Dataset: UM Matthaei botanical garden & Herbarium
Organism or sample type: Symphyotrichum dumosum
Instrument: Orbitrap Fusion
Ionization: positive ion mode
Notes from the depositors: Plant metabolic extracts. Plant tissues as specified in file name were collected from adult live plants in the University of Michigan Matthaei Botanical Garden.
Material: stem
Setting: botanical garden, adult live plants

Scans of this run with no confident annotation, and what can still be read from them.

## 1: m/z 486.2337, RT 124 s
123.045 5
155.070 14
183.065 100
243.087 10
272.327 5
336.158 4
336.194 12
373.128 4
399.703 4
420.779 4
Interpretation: Ion formula probably C23H36NO10+. Confidence 0.81.
Assigned peaks: 123.045: C7H7O2+ | 155.070: C8H11O3+ | 183.065: C9H11O4+ | 243.087: C11H15O6+ | 336.194: C19H28O5+• | 373.128: C20H21O7+

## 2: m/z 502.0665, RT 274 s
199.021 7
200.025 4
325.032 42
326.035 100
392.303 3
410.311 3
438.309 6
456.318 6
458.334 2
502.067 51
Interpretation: Ion formula probably C21H18NaO13+. What was isolated is the M+1 isotope of that ion.

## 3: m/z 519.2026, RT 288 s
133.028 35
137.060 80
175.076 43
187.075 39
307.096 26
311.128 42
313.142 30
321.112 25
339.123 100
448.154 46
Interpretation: Ion formula probably C30H31O8+. Confidence 0.82.
Assigned peaks: 133.028: C8H5O2+ | 137.060: C8H9O2+ | 175.076: C11H11O2+ | 187.075: C12H11O2+ | 307.096: C19H15O4+ | 311.128: C19H19O4+ | 313.142: C19H21O4+ | 321.112: C20H17O4+ | 339.123: C20H19O5+ | 448.154: C26H24O7+•
